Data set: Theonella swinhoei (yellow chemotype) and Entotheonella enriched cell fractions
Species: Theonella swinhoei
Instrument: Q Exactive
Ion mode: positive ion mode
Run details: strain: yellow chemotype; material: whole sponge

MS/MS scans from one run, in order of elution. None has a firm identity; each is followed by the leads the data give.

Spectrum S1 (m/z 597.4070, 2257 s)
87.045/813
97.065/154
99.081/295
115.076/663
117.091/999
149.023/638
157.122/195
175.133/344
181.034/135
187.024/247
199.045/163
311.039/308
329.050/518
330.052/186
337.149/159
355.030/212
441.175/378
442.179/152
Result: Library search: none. No confident formula. By mass alone: 117.091 C6H13O2+, 115.076 C6H11O2+, 87.045 C4H7O2+.

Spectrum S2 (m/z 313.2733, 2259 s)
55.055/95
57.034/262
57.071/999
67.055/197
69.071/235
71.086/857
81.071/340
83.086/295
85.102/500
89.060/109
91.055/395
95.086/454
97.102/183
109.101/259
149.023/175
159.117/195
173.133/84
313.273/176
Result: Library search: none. No confident formula. By mass alone: 95.086 C7H11+, 85.102 C6H13+, 71.086 C5H11+.

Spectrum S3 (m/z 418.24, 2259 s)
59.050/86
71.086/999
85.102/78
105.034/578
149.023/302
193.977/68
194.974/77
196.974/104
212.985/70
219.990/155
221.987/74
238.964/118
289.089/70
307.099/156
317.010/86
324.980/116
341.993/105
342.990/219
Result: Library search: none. No confident formula. By mass alone: 85.102 C6H13+, 71.086 C5H11+, 59.050 C3H7O+.

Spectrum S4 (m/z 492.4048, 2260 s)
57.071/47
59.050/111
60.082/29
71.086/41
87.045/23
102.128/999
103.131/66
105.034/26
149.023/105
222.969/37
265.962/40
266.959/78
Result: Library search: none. No confident formula. By mass alone: 102.128 C6H16N+, 59.050 C3H7O+.

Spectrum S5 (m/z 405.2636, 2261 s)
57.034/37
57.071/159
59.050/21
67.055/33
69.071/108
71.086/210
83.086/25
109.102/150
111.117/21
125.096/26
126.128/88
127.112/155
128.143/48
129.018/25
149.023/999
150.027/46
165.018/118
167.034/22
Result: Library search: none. No confident formula. By mass alone: 127.112 C8H15O+, 109.102 C8H13+, 71.086 C5H11+.

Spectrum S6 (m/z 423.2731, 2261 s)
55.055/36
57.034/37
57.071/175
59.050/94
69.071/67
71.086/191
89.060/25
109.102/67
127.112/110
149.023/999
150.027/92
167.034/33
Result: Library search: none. No confident formula. By mass alone: 127.112 C8H15O+, 71.086 C5H11+, 59.050 C3H7O+.

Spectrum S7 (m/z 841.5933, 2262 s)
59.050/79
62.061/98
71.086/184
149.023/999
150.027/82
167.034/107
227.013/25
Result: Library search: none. No confident formula. By mass alone: 71.086 C5H11+, 62.061 C2H8NO+, 59.050 C3H7O+.

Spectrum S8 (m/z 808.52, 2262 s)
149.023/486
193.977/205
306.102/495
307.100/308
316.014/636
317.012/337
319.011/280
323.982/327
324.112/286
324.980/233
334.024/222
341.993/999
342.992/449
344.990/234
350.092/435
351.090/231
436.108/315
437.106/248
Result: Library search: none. No confident formula.

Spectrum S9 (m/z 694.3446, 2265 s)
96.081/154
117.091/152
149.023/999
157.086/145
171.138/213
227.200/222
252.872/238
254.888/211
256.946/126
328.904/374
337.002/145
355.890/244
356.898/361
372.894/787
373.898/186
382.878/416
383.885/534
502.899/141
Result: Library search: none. No confident formula. By mass alone: 117.091 C6H13O2+, 96.081 C6H10N+.

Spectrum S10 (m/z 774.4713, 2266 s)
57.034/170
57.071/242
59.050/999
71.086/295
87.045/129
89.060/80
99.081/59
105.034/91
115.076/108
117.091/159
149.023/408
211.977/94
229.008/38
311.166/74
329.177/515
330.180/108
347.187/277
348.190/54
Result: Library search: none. No confident formula. By mass alone: 71.086 C5H11+, 59.050 C3H7O+, 57.071 C4H9+.

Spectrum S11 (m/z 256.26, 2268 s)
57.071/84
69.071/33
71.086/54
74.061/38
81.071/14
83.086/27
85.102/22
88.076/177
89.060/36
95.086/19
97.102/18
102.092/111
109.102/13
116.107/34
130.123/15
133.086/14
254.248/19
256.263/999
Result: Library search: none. No confident formula.

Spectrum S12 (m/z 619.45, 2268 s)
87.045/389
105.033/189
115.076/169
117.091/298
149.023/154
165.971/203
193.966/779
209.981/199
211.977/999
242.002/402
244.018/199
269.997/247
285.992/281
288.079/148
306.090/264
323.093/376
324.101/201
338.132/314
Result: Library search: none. No confident formula. By mass alone: 117.091 C6H13O2+, 115.076 C6H11O2+, 87.045 C4H7O2+.

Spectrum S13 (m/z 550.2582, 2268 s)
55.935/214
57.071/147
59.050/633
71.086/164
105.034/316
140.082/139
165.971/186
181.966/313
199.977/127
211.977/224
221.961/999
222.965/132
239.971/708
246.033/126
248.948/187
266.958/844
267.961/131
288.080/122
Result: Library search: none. No confident formula. By mass alone: 71.086 C5H11+, 59.050 C3H7O+, 57.071 C4H9+.

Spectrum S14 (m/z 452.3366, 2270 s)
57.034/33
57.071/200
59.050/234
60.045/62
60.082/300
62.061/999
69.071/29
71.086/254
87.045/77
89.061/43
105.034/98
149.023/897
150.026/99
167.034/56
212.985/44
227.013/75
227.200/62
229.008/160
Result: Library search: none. No confident formula. By mass alone: 71.086 C5H11+, 62.061 C2H8NO+, 60.082 C3H10N+.

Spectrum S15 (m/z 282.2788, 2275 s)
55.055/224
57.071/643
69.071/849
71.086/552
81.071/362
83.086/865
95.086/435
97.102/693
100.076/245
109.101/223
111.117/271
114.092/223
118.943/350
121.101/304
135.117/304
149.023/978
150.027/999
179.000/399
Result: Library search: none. No confident formula. By mass alone: 97.102 C7H13+, 83.086 C6H11+, 69.071 C5H9+.

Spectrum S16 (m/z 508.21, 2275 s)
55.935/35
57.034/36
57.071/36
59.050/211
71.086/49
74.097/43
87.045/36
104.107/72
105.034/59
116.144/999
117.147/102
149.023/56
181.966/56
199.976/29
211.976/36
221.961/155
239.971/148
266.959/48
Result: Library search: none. No confident formula. By mass alone: 116.144 C7H18N+, 104.107 C5H14NO+, 59.050 C3H7O+.

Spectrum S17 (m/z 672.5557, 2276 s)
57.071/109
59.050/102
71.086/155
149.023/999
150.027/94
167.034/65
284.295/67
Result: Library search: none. No confident formula. By mass alone: 71.086 C5H11+, 59.050 C3H7O+.

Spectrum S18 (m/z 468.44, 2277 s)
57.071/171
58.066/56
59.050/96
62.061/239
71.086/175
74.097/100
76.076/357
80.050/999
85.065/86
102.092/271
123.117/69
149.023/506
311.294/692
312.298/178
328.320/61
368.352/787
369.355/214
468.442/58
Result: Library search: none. No confident formula. By mass alone: 102.092 C5H12NO+, 80.050 C5H6N+, 76.076 C3H10NO+.

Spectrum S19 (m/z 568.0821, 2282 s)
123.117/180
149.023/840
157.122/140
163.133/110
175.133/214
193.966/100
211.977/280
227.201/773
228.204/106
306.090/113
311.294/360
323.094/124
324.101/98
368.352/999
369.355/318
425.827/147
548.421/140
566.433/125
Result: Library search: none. No confident formula. By mass alone: 163.133 C8H19O3+, 123.117 C9H15+.

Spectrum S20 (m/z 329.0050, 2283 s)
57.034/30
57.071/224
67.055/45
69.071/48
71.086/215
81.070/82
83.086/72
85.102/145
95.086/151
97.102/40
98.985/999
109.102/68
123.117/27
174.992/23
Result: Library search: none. No confident formula. By mass alone: 95.086 C7H11+, 85.102 C6H13+, 71.086 C5H11+.

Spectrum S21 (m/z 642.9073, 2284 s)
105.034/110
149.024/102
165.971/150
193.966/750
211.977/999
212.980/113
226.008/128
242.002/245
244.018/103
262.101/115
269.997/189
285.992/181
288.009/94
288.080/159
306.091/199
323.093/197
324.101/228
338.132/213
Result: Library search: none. No confident formula.

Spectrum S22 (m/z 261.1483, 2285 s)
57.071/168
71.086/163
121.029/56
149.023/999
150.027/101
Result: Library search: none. No confident formula. By mass alone: 121.029 C7H5O2+, 71.086 C5H11+, 57.071 C4H9+.

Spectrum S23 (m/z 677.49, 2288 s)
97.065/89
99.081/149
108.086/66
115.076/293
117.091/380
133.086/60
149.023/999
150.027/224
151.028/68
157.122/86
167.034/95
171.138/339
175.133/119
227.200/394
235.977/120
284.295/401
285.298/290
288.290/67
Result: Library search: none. No confident formula. By mass alone: 117.091 C6H13O2+, 115.076 C6H11O2+, 99.081 C6H11O+.

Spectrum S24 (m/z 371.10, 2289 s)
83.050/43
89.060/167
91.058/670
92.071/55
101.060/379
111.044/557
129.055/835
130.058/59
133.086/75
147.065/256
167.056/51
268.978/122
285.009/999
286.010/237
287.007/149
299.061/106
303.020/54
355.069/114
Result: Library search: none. No confident formula. By mass alone: 111.044 C6H7O2+, 101.060 C5H9O2+, 89.060 C4H9O2+. Often a marker: 89.060 (polyethylene glycol unit); isomers are possible.

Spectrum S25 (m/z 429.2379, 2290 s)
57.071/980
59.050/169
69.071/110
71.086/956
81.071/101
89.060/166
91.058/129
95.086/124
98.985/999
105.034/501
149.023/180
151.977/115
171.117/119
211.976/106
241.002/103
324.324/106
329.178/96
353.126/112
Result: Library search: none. No confident formula. By mass alone: 89.060 C4H9O2+, 71.086 C5H11+, 59.050 C3H7O+. Often a marker: 89.060 (polyethylene glycol unit); isomers are possible.
